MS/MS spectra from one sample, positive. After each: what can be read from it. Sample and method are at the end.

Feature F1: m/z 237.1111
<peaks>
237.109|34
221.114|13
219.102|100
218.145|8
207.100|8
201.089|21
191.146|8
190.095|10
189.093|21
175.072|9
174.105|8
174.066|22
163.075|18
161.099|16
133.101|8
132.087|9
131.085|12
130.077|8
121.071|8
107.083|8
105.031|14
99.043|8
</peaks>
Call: Tentative composition C13H17O4+. This scan alone may not settle the call. RT = 167 s

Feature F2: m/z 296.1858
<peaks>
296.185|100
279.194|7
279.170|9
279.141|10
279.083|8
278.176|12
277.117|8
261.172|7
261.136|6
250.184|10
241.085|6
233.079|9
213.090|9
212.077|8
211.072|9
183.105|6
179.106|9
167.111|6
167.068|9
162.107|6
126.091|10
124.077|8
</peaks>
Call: Tentative composition C16H26NO4+. RT = 167 s

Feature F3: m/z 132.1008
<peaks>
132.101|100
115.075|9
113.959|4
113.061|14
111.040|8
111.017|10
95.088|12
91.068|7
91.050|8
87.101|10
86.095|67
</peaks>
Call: Mass differences fit CH2O2 to 86.095. Low-mass fragments fit 86.095 C5H12N+. RT = 168 s

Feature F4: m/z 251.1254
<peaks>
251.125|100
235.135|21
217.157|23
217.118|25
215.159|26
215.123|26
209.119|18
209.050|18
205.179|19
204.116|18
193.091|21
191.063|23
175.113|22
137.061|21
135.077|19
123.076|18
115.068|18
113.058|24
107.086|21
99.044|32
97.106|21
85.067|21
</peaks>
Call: Tentative composition C12H20NaO4+. RT = 168 s

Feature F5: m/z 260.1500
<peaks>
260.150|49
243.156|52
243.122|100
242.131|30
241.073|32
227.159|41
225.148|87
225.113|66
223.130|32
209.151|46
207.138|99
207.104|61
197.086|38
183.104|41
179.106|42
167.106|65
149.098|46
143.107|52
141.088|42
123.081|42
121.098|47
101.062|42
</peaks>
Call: Tentative composition C12H22NO5+. Some main peaks are unassigned, so the spectrum may be mixed. RT = 171 s

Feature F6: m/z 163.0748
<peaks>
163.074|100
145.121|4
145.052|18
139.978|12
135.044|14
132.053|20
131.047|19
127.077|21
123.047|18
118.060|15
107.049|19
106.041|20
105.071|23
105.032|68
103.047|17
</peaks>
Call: Tentative composition C10H11O2+. This scan alone may not settle the call. RT = 171 s

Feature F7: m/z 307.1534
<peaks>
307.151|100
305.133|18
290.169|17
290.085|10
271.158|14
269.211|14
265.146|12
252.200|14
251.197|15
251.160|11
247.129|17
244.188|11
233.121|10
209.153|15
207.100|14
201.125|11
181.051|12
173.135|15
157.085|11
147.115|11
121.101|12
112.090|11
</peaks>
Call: Tentative composition C15H24NaO5+. This scan alone may not settle the call. RT = 171 s

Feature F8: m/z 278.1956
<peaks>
261.027|11
244.163|20
243.212|10
243.160|100 C13H23O4+
223.144|12
220.102|11
199.100|11
198.092|11
191.093|11
173.117|11 C9H17O3+
167.018|12
149.092|14
143.105|33 C8H15O2+
139.109|14
133.053|11
127.076|11
126.093|10
125.096|14 C8H13O+
107.085|24 C8H11+
105.072|10
99.044|17 C5H7O2+
79.053|11
</peaks>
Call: Tentative composition C13H28NO5+. This ion alone may not settle the call. RT = 173 s

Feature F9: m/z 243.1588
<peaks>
243.159|48 C13H23O4+ precursor
227.127|12 C12H19O4+
225.150|14
225.113|13
209.153|15
209.116|22 C12H17O3+
207.137|27 C13H19O2+
207.098|29
189.110|11 C9H17O4+
183.135|15
183.101|32 C10H15O3+
167.106|25 C10H15O2+
165.090|11 C10H13O2+
143.105|100 C8H15O2+
125.095|74 C8H13O+
123.078|12
111.080|13 C7H11O+
107.085|26 C8H11+
99.043|10 C5H7O2+
97.100|19 C7H13+
95.046|24
85.062|15
</peaks>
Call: C13H23O4+; most likely C13H22O4 as [M+H]+. No structure assigned. RT = 174 s

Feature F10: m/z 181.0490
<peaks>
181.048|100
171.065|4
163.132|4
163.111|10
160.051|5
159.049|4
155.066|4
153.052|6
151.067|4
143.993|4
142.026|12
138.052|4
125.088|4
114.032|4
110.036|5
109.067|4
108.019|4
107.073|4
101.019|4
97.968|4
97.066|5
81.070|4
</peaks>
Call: Composition C9H9O4+; not identified further. This scan alone may not settle the call. RT = 175 s

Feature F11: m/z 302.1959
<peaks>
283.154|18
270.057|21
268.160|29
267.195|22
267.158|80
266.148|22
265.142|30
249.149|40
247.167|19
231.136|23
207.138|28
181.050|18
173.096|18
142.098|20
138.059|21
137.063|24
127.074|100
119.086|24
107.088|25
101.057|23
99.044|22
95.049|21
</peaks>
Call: Composition C15H28NO5+; not identified further. RT = 175 s

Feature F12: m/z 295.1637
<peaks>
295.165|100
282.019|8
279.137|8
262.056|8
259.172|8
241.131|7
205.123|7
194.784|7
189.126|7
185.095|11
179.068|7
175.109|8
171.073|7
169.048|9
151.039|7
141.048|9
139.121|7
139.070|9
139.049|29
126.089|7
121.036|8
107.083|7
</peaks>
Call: Mass differences fit 3 H2O to 241.131. Low-mass fragments fit 139.049 C6H7N2O2+. RT = 175 s

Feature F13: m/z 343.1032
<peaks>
343.102|11 C15H19O9+ precursor
341.194|6
326.094|5
325.202|3
325.095|11
307.193|3
237.089|2
199.059|8 C9H11O5+
185.114|2
182.052|8
181.085|3
181.050|100 C9H9O4+
165.087|2
163.075|25 C10H11O2+
155.106|2
155.069|4
147.118|2
145.050|4
140.045|4
135.081|2
105.032|8
97.027|5
</peaks>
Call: Tentative composition C15H19O9+. This scan alone may not settle the call. RT = 176 s

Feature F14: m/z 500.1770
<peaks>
377.767|4
358.177|6
344.104|11
343.104|28
325.093|11
283.157|6
275.129|4
267.201|4
267.155|15
209.081|7 C11H13O4+
199.062|14 C12H9NO2+•
182.053|11
181.082|5
181.050|100 C9H9O4+
177.053|6
155.070|6 C8H11O3+
153.055|6 C8H9O3+
147.082|4
145.833|5
140.042|5
133.102|6
106.104|4
</peaks>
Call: C22H30NO12+; most likely C22H26O12 as [M+NH4]+. No structure assigned. This scan alone may not settle the call. RT = 177 s.
Possible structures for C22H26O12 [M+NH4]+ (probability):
- 4-Hydroxy-2-methoxyphenol 1-O-(6-O-syringoyl)glucoside, COc1cc(O)ccc1OC1OC(COC(=O)c2cc(OC)c(O)c(OC)c2)C(O)C(O)C1O, p=0.11
- COc1cc(OC2OC(COC(=O)c3cc(OC)c(O)c(OC)c3)C(O)C(O)C2O)ccc1O, p=0.09
- COc1ccc(OC2OC(COC(=O)c3cc(OC)c(O)c(OC)c3)C(O)C(O)C2O)c(O)c1, p=0.08
- something else, p=0.72

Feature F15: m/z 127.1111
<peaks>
127.110|91 C8H15O+ precursor
110.118|27
110.099|35
109.101|100 C8H13+
109.061|18
108.085|18
81.069|50 C6H9+
</peaks>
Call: Tentative composition C8H15O+. This scan alone may not settle the call. RT = 178 s

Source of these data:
Organism: Homo sapiens
Acquired on: maXis
Preparation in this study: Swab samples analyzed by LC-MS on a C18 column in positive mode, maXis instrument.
Method: C18 column, positive mode, maXis
Material: skin swab, nose
Project: Surferbiome London
Keywords: surferbiome, american gut
